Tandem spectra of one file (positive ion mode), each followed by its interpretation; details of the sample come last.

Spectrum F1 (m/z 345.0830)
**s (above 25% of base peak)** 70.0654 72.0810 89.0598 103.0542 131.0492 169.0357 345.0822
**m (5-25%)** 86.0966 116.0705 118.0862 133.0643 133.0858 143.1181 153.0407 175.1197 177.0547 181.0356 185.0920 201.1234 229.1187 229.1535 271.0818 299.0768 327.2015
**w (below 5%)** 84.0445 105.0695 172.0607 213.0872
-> Mass differences fit C2H2O3 to 271.0818. Fragments with one fitting formula: 143.1181 C7H15N2O+, 118.0862 C5H12NO2+, 116.0705 C5H10NO2+, 103.0542 C8H7+, 89.0598 C4H9O2+, 86.0966 C5H12N+, 72.0810 C4H10N+, 70.0654 C4H8N+. It comes off at 1.3 min.

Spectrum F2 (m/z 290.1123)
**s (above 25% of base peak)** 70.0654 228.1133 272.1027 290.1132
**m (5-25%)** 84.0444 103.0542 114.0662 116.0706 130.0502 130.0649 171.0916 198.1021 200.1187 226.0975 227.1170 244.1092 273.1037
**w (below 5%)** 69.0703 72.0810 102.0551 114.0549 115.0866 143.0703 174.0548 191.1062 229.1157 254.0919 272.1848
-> Ion C14H16N3O4+, likely [M+H]+ of C14H15N3O4; structure open. Confidence 0.89. It comes off at 1.3 min.
Peaks:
- m/z 290.1132 precursor
- m/z 272.1027 C14H14N3O3+ (H2O lost)
- m/z 254.0919 C14H12N3O2+ (2 H2O lost)
- m/z 244.1092 C13H14N3O2+ (CH2O2 lost)
- m/z 228.1133 C13H14N3O+ (CH2O3 lost)
- m/z 226.0975 C13H12N3O+ (CH2O2 + H2O lost)
- m/z 200.1187 C12H14N3+ (C2H2O4 lost)
- m/z 198.1021 C12H12N3+ (C2H4O4 lost)
- m/z 171.0916 C11H11N2+ (C3H5NO4 lost)
- m/z 130.0649 C9H8N+ (C5H8N2O4 lost)
- m/z 130.0502 C5H8NO3+ (C9H8N2O lost)
- m/z 116.0706 C5H10NO2+ (C9H6N2O2 lost)
- m/z 114.0662 C4H8N3O+ (C10H8O3 lost)
- m/z 103.0542 C8H7+ (C6H9N3O4 lost)
- m/z 84.0444 C4H6NO+
- m/z 70.0654 C4H8N+

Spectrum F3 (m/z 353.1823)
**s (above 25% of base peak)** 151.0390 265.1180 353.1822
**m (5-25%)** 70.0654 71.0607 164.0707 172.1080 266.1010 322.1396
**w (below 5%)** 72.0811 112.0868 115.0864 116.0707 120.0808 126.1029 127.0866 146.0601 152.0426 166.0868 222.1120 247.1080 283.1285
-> Ion formula probably C16H25N4O5+. Confidence 0.53. It comes off at 1.4 min.
Peaks:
- m/z 353.1822 precursor
- m/z 322.1396 C15H20N3O5+ (CH5N lost)
- m/z 265.1180 C13H17N2O4+ (C3H8N2O lost)
- m/z 172.1080 C7H14N3O2+ (C9H11NO3 lost)
- m/z 164.0707 C9H10NO2+ (C7H15N3O3 lost)
- m/z 151.0390 C8H7O3+
- m/z 71.0607 C3H7N2+
- m/z 70.0654 C4H8N+

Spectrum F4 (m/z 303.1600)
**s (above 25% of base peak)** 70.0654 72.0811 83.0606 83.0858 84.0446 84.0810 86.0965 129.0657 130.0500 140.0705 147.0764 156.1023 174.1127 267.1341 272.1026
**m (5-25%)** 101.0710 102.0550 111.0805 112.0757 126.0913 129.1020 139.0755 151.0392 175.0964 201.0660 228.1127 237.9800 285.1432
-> Fragments with one fitting formula: 156.1023 C8H14NO2+, 129.0657 C5H9N2O2+, 102.0550 C4H8NO2+, 101.0710 C4H9N2O+, 86.0965 C5H12N+, 84.0810 C5H10N+, 84.0446 C4H6NO+, 83.0858 C6H11+, 83.0606 C4H7N2+, 72.0811 C4H10N+, 70.0654 C4H8N+. It comes off at 1.4 min.

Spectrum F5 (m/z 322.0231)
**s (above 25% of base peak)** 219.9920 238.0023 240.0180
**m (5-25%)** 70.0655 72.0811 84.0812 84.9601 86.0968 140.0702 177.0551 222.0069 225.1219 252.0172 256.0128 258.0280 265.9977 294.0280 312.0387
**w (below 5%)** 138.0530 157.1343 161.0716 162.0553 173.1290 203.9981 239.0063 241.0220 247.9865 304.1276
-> Mass differences fit CO to 294.0280. Fragments with one fitting formula: 86.0968 C5H12N+, 84.0812 C5H10N+, 72.0811 C4H10N+, 70.0655 C4H8N+. Candidate ion formulas, none certain: C10H14NO7P2+ (score 0.15, explains 90%). It comes off at 1.4 min.

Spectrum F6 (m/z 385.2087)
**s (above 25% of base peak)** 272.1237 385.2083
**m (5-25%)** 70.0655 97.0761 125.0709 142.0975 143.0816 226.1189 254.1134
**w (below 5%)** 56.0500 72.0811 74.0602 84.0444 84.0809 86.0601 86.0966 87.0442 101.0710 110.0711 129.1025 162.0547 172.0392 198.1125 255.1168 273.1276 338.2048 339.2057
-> Ion formula probably C17H29N4O6+. This ion alone may not settle the call. Confidence 0.67. It comes off at 1.5 min.
Peaks:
- m/z 385.2083 precursor
- m/z 272.1237 C11H18N3O5+ (C6H11NO lost)
- m/z 254.1134 C11H16N3O4+ (C6H13NO2 lost)
- m/z 226.1189 C10H16N3O3+ (C7H13NO3 lost)
- m/z 143.0816 C6H11N2O2+
- m/z 142.0975 C6H12N3O+
- m/z 125.0709 C6H9N2O+
- m/z 110.0711 C5H8N3+
- m/z 97.0761 C5H9N2+
- m/z 86.0966 C5H12N+
- m/z 70.0655 C4H8N+
- m/z 56.0500 C3H6N+

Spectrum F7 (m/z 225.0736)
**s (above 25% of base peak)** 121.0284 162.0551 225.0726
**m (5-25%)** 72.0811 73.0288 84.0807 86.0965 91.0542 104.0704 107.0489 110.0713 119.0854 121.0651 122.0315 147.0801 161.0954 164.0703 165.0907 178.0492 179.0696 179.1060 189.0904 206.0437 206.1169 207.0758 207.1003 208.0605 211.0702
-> Fragments with one fitting formula: 104.0704 C4H10NO2+, 73.0288 C3H5O2+, 72.0811 C4H10N+. It comes off at 1.5 min.

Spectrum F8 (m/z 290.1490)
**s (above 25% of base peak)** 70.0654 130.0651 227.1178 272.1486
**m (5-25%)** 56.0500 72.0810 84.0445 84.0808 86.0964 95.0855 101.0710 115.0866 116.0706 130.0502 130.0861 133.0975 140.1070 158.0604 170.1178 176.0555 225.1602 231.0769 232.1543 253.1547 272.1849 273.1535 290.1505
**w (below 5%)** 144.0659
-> Ion C15H20N3O3+, likely [M+H]+ of C15H19N3O3; structure open. Likely class: Carboxylic acids and derivatives. Confidence 0.76. It comes off at 1.5 min.
Peaks:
- m/z 290.1505 precursor
- m/z 231.0769 C12H11N2O3+ (C3H9N lost)
- m/z 227.1178 C14H15N2O+ (CH5NO2 lost)
- m/z 170.1178 C9H16NO2+ (C6H4N2O lost)
- m/z 158.0604 C10H8NO+ (C5H12N2O2 lost)
- m/z 144.0659 C6H10NO3+ (C9H10N2 lost)
- m/z 140.1070 C8H14NO+ (C7H6N2O2 lost)
- m/z 133.0975 C5H13N2O2+ (C10H7NO lost)
- m/z 130.0861 C6H12NO2+ (C9H8N2O lost)
- m/z 130.0651 C9H8N+ (C6H12N2O3 lost)
- m/z 130.0502 C5H8NO3+ (C10H12N2 lost)
- m/z 116.0706 C5H10NO2+ (C10H10N2O lost)
- m/z 115.0866 C5H11N2O+ (C10H9NO2 lost)
- m/z 101.0710 C4H9N2O+ (C11H11NO2 lost)
- m/z 95.0855 C7H11+ (C8H9N3O3 lost)
- m/z 86.0964 C5H12N+
- m/z 84.0808 C5H10N+
- m/z 84.0445 C4H6NO+
- m/z 72.0810 C4H10N+
- m/z 70.0654 C4H8N+
- m/z 56.0500 C3H6N+

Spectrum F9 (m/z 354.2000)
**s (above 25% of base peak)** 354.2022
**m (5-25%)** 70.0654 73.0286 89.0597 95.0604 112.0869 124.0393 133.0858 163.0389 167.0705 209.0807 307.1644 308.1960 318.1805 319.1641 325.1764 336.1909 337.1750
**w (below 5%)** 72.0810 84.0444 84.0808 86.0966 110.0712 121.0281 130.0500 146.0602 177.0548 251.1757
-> Tentatively Val-Thr-Ile, CCC(C)C(NC(=O)C(NC(=O)C(N)C(C)C)C(C)O)C(=O)O or a related isomer (C15H29N3O5, [M+Na]+). This ion alone may not settle the call. Confidence 0.52. It comes off at 1.6 min.
Peaks:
- m/z 354.2022 precursor
- m/z 337.1750 C15H26N2NaO5+ (NH3 lost)
- m/z 336.1909 C15H27N3NaO4+ (H2O lost)
- m/z 308.1960 C14H27N3NaO3+ (CH2O2 lost)
- m/z 307.1644 C14H24N2NaO4+ (CH5NO lost)
- m/z 251.1757 C14H23N2O2+ (CH6NNaO3 lost)
- m/z 177.0548 C10H9O3+ (C5H20N3NaO2 lost)
- m/z 167.0705 C9H11O3+ (C6H18N3NaO2 lost)
- m/z 163.0389 C9H7O3+ (C6H22N3NaO2 lost)
- m/z 146.0602 C9H8NO+
- m/z 133.0858 C6H13O3+
- m/z 130.0500 C5H8NO3+
- m/z 124.0393 C6H6NO2+
- m/z 121.0281 C7H5O2+
- m/z 112.0869 C5H10N3+
- m/z 110.0712 C5H8N3+
- m/z 95.0604 C5H7N2+
- m/z 89.0597 C4H9O2+
- m/z 86.0966 C5H12N+
- m/z 84.0808 C5H10N+
- m/z 84.0444 C4H6NO+
- m/z 73.0286 C3H5O2+
- m/z 72.0810 C4H10N+
- m/z 70.0654 C4H8N+

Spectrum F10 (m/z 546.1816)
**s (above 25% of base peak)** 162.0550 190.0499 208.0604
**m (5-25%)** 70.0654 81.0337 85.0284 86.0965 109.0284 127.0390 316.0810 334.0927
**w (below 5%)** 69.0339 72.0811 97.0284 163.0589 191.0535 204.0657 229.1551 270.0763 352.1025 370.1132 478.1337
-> Ion formula probably C23H32NO14+. Confidence 0.53. It comes off at 1.6 min.
Peaks:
- m/z 334.0927 C16H16NO7+
- m/z 270.0763 C15H12NO4+
- m/z 208.0604 C10H10NO4+
- m/z 190.0499 C10H8NO3+
- m/z 162.0550 C9H8NO2+
- m/z 127.0390 C6H7O3+
- m/z 109.0284 C6H5O2+
- m/z 97.0284 C5H5O2+
- m/z 86.0965 C5H12N+
- m/z 85.0284 C4H5O2+
- m/z 81.0337 C5H5O+
- m/z 70.0654 C4H8N+

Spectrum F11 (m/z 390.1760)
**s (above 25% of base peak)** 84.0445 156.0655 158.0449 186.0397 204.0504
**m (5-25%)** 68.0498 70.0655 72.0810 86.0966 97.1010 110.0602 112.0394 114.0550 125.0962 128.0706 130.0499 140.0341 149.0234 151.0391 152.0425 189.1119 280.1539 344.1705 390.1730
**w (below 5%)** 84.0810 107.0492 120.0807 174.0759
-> Ion formula probably C17H28NO9+. Confidence 0.52. It comes off at 1.7 min.
Peaks:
- m/z 390.1730 precursor
- m/z 344.1705 C16H26NO7+ (CH2O2 lost)
- m/z 280.1539 C15H22NO4+ (C2H6O5 lost)
- m/z 204.0504 C7H10NO6+ (C10H18O3 lost)
- m/z 189.1119 C9H17O4+
- m/z 186.0397 C7H8NO5+
- m/z 174.0759 C7H12NO4+
- m/z 158.0449 C6H8NO4+
- m/z 156.0655 C7H10NO3+
- m/z 151.0391 C8H7O3+
- m/z 149.0234 C8H5O3+
- m/z 140.0341 C6H6NO3+
- m/z 130.0499 C5H8NO3+
- m/z 128.0706 C6H10NO2+
- m/z 125.0962 C8H13O+
- m/z 114.0550 C5H8NO2+
- m/z 112.0394 C5H6NO2+
- m/z 110.0602 C6H8NO+
- m/z 107.0492 C7H7O+
- m/z 97.1010 C7H13+
- m/z 86.0966 C5H12N+
- m/z 84.0810 C5H10N+
- m/z 84.0445 C4H6NO+
- m/z 72.0810 C4H10N+
- m/z 70.0655 C4H8N+
- m/z 68.0498 C4H6N+

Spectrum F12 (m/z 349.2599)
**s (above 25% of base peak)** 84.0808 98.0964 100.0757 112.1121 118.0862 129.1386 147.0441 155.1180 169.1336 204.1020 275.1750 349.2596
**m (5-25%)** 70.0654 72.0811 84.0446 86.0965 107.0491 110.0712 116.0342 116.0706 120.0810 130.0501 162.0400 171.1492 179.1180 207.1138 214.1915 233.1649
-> Ion formula probably C19H33N4O2+. Confidence 0.61. It comes off at 1.7 min.
Peaks:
- m/z 349.2596 precursor
- m/z 275.1750 C16H23N2O2+ (C3H10N2 lost)
- m/z 233.1649 C14H21N2O+ (C5H12N2O lost)
- m/z 214.1915 C11H24N3O+ (C8H9NO lost)
- m/z 207.1138 C11H15N2O2+ (C8H18N2 lost)
- m/z 204.1020 C12H14NO2+ (C7H19N3 lost)
- m/z 179.1180 C10H15N2O+ (C9H18N2O lost)
- m/z 171.1492 C9H19N2O+ (C10H14N2O lost)
- m/z 169.1336 C9H17N2O+ (C10H16N2O lost)
- m/z 155.1180 C8H15N2O+ (C11H18N2O lost)
- m/z 147.0441 C9H7O2+
- m/z 129.1386 C7H17N2+
- m/z 120.0810 C8H10N+
- m/z 118.0862 C5H12NO2+
- m/z 116.0706 C5H10NO2+
- m/z 112.1121 C7H14N+
- m/z 110.0712 C5H8N3+
- m/z 107.0491 C7H7O+
- m/z 100.0757 C5H10NO+
- m/z 98.0964 C6H12N+
- m/z 86.0965 C5H12N+
- m/z 84.0808 C5H10N+
- m/z 84.0446 C4H6NO+
- m/z 72.0811 C4H10N+
- m/z 70.0654 C4H8N+
Ranked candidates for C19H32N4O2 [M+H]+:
- 0.09 8-(4-hydroxyphenyl)-1,5,9,13-tetrazacycloheptadecan-6-one, OC1=NCCCNCCCCNCCCNC(c2ccc(O)cc2)C1 (in silico)
- 0.04 8-(3-hydroxyphenyl)-1,5,9,13-tetrazacycloheptadecan-6-one, O=C1CC(c2cccc(O)c2)NCCCNCCCCNCCCN1
- 0.03 NCCCNCCCCNCCCNC(=O)C=Cc1ccc(O)cc1 (in silico)
- 0.84 not listed

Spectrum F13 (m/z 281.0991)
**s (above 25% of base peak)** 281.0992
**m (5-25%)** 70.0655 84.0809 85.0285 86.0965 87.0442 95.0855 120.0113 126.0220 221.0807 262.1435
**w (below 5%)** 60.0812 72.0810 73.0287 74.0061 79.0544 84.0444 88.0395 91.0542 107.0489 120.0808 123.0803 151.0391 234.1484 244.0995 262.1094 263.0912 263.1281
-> Ion formula probably C10H21N2O3S2+. The call may need more than this one scan. Confidence 0.71. It comes off at 1.7 min.
Peaks:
- m/z 281.0992 precursor
- m/z 151.0391 C8H7O3+ (C2H14N2S2 lost)
- m/z 126.0220 C2H8NO3S+ (C8H13NS lost)
- m/z 123.0803 C8H11O+ (C2H10N2O2S2 lost)
- m/z 120.0808 C8H10N+ (C2H11NO3S2 lost)
- m/z 120.0113 C3H6NO2S+ (C7H15NOS lost)
- m/z 107.0489 C7H7O+ (C3H14N2O2S2 lost)
- m/z 95.0855 C7H11+ (C3H10N2O3S2 lost)
- m/z 91.0542 C7H7+ (C3H14N2O3S2 lost)
- m/z 88.0395 C3H6NO2+ (C7H15NOS2 lost)
- m/z 87.0442 C4H7O2+ (C6H14N2OS2 lost)
- m/z 86.0965 C5H12N+ (C5H9NO3S2 lost)
- m/z 85.0285 C4H5O2+ (C6H16N2OS2 lost)
- m/z 84.0809 C5H10N+ (C5H11NO3S2 lost)
- m/z 84.0444 C4H6NO+ (C6H15NO2S2 lost)
- m/z 79.0544 C6H7+
- m/z 74.0061 C2H4NS+
- m/z 73.0287 C3H5O2+
- m/z 72.0810 C4H10N+
- m/z 70.0655 C4H8N+
- m/z 60.0812 C3H10N+
Ranked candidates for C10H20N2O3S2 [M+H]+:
- 0.47 H-met-met-oh, CSCCC(N)C(=O)NC(CCSC)C(=O)O
- 0.53 not listed

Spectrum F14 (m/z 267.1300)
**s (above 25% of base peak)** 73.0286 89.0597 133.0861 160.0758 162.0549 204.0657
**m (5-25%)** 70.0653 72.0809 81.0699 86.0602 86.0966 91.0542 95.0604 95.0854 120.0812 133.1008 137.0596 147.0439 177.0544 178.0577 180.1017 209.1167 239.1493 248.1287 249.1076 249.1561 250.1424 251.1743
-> Fragments with one fitting formula: 133.0861 C6H13O3+, 95.0854 C7H11+, 95.0604 C5H7N2+, 89.0597 C4H9O2+, 86.0966 C5H12N+, 86.0602 C4H8NO+, 81.0699 C6H9+, 73.0286 C3H5O2+, 72.0809 C4H10N+, 70.0653 C4H8N+. It comes off at 1.8 min.

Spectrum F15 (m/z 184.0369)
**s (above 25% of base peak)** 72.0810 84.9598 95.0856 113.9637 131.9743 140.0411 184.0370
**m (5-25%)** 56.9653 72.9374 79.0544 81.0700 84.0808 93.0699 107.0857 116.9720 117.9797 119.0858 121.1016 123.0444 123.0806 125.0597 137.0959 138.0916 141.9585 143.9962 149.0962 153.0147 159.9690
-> Fragments with one fitting formula: 123.0444 C7H7O2+, 72.0810 C4H10N+. It comes off at 1.8 min.

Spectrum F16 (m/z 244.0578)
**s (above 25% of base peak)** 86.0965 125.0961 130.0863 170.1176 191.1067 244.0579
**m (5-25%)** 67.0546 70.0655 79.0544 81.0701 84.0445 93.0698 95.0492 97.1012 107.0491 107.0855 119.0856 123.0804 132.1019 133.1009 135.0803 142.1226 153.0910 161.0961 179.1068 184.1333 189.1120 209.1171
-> Fragments with one fitting formula: 119.0856 C9H11+, 93.0698 C7H9+, 86.0965 C5H12N+, 84.0445 C4H6NO+, 81.0701 C6H9+, 79.0544 C6H7+, 70.0655 C4H8N+, 67.0546 C5H7+. It comes off at 1.8 min.

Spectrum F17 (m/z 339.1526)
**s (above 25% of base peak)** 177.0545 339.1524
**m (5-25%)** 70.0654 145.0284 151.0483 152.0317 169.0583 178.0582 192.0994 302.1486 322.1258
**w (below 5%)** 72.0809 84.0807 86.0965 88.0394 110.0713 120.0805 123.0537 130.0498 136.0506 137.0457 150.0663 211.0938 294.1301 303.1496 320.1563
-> Ion formula probably C14H24N2NaO6+. A better scan would help confirm this. Confidence 0.73. It comes off at 1.9 min.
Peaks:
- m/z 339.1524 precursor
- m/z 322.1258 C14H21NNaO6+ (NH3 lost)
- m/z 294.1301 C13H21NNaO5+ (CH3NO lost)
- m/z 211.0938 C9H16NaO4+ (C5H8N2O2 lost)
- m/z 192.0994 C9H15NNaO2+ (C5H9NO4 lost)
- m/z 177.0545 C10H9O3+ (C4H15N2NaO3 lost)
- m/z 169.0583 C5H10N2NaO3+ (C9H14O3 lost)
- m/z 152.0317 C5H7NNaO3+ (C9H17NO3 lost)
- m/z 151.0483 C5H8N2NaO2+ (C9H16O4 lost)
- m/z 145.0284 C9H5O2+ (C5H19N2NaO4 lost)
- m/z 123.0537 C4H8N2NaO+
- m/z 88.0394 C3H6NO2+
- m/z 86.0965 C5H12N+
- m/z 70.0654 C4H8N+

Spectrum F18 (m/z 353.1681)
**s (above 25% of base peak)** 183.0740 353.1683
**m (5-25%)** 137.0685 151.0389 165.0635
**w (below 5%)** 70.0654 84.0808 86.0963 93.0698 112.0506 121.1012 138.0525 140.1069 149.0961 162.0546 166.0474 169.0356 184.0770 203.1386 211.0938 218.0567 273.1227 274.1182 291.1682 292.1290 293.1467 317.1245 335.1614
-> Ion formula probably C15H26N2NaO6+. Confidence 0.80. It comes off at 2.0 min.
Peaks:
- m/z 353.1683 precursor
- m/z 293.1467 C13H22N2NaO4+ (C2H4O2 lost)
- m/z 211.0938 C9H16NaO4+ (C6H10N2O2 lost)
- m/z 183.0740 C6H12N2NaO3+ (C9H14O3 lost)
- m/z 166.0474 C6H9NNaO3+ (C9H17NO3 lost)
- m/z 165.0635 C6H10N2NaO2+ (C9H16O4 lost)
- m/z 151.0389 C8H7O3+
- m/z 149.0961 C10H13O+
- m/z 140.1069 C8H14NO+
- m/z 138.0525 C5H9NNaO2+
- m/z 137.0685 C5H10N2NaO+
- m/z 121.1012 C9H13+
- m/z 84.0808 C5H10N+
- m/z 70.0654 C4H8N+

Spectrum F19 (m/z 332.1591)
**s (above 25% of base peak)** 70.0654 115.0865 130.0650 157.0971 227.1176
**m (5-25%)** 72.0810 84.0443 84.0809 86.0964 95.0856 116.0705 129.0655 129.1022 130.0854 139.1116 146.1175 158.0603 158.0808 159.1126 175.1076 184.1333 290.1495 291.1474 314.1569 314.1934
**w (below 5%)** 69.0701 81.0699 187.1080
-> Ion formula probably C17H22N3O4+. The call may need more than this one scan. Confidence 0.62. It comes off at 2.1 min.
Peaks:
- m/z 290.1495 C15H20N3O3+ (C2H2O lost)
- m/z 227.1176 C14H15N2O+ (C3H7NO3 lost)
- m/z 187.1080 C8H15N2O3+ (C9H7NO lost)
- m/z 184.1333 C10H18NO2+ (C7H4N2O2 lost)
- m/z 175.1076 C7H15N2O3+ (C10H7NO lost)
- m/z 159.1126 C7H15N2O2+ (C10H7NO2 lost)
- m/z 158.0808 C7H12NO3+ (C10H10N2O lost)
- m/z 158.0603 C10H8NO+ (C7H14N2O3 lost)
- m/z 157.0971 C7H13N2O2+ (C10H9NO2 lost)
- m/z 146.1175 C7H16NO2+ (C10H6N2O2 lost)
- m/z 139.1116 C9H15O+ (C8H7N3O3 lost)
- m/z 130.0854 C6H12NO2+
- m/z 130.0650 C9H8N+
- m/z 129.1022 C6H13N2O+
- m/z 129.0655 C5H9N2O2+
- m/z 116.0705 C5H10NO2+
- m/z 115.0865 C5H11N2O+
- m/z 95.0856 C7H11+
- m/z 86.0964 C5H12N+
- m/z 84.0809 C5H10N+
- m/z 84.0443 C4H6NO+
- m/z 81.0699 C6H9+
- m/z 72.0810 C4H10N+
- m/z 70.0654 C4H8N+
- m/z 69.0701 C5H9+

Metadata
Source given for the study: environmental samples
Acquired on: Q Exactive
Preparation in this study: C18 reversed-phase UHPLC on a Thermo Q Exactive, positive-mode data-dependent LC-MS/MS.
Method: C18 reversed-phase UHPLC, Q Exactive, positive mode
Data set: EMP 500 Metabolomics
Repository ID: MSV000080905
